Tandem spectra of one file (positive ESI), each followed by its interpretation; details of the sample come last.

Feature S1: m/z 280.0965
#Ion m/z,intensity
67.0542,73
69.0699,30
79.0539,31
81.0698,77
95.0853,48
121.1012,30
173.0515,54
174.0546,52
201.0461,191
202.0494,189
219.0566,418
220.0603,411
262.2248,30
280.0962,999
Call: Reads as calcium adduct ion (CaC11H18N3O3+). Observed at 9.3 min.

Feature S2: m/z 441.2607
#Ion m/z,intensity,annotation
55.0543,45,C4H7+
57.0336,87,C3H5O+
57.0701,65,C4H9+
69.0698,119,C5H9+
71.0854,86,C5H11+
81.0697,95,C6H9+
83.0852,74,C6H11+
97.1014,58,C7H13+
98.9841,855,H4O4P+
109.1015,48,C8H13+
121.1015,44,C9H13+
155.0103,999,C3H8O5P+
173.0208,152,C3H10O6P+
229.0469,183,C6H14O7P+
Call: Tentatively the lipid LPG O-14:1 (C20H41O8P, [M+H]+). Observed at 9.3 min.

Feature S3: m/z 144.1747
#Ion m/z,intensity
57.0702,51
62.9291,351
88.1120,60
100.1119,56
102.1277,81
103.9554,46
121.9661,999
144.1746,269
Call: Ion formula probably C9H22N+. Some main peaks are unassigned, so the spectrum may be mixed. Observed at 9.3 min.

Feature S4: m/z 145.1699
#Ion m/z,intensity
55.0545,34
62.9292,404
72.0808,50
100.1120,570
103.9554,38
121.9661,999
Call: Ion C8H21N2+, likely [M+H]+ of C8H20N2; structure open. Some main peaks are unassigned, so the spectrum may be mixed. Observed at 9.4 min.

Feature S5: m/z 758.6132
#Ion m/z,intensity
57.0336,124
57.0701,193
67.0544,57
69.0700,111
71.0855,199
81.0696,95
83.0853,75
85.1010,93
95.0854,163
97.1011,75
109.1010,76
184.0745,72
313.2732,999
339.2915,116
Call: Formula candidates: C43H84NO9+ (83% of fragment height). The first would be C43H83NO9 as [M+H]+. Assuming C43H84NO9+: main product ions: 313.2732 C19H37O3+, 109.1010 C8H13+, 97.1011 C7H13+, 95.0854 C7H11+, 85.1010 C6H13+, 83.0853 C6H11+, 81.0696 C6H9+, 71.0855 C5H11+, 69.0700 C5H9+, 67.0544 C5H7+, 57.0701 C4H9+, 57.0336 C3H5O+. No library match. Observed at 9.7 min.

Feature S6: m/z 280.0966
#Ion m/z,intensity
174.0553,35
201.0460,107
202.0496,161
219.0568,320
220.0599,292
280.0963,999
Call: Reads as calcium adduct ion (CaC11H18N3O3+). Observed at 9.7 min.

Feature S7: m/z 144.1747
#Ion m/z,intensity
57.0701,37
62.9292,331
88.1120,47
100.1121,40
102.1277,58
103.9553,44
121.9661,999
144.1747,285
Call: Ion formula probably C9H22N+. Some main peaks are unassigned, so the spectrum may be mixed. Observed at 9.8 min.

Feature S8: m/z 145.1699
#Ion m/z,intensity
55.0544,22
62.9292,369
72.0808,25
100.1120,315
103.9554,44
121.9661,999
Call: Ion C8H21N2+, likely [M+H]+ of C8H20N2; structure open. Some main peaks are unassigned, so the spectrum may be mixed. Observed at 9.9 min.

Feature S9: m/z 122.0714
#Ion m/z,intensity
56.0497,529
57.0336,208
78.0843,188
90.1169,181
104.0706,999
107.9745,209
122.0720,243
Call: The ion is C6H8N3+. A better scan would help confirm this. Observed at 9.9 min.

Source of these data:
Organism: Mus musculus
Mass spectrometer: Q Exactive
Sample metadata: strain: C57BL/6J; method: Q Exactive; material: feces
Dataset: Hyperglycemic Gut Antibiotic Resilience
Accession: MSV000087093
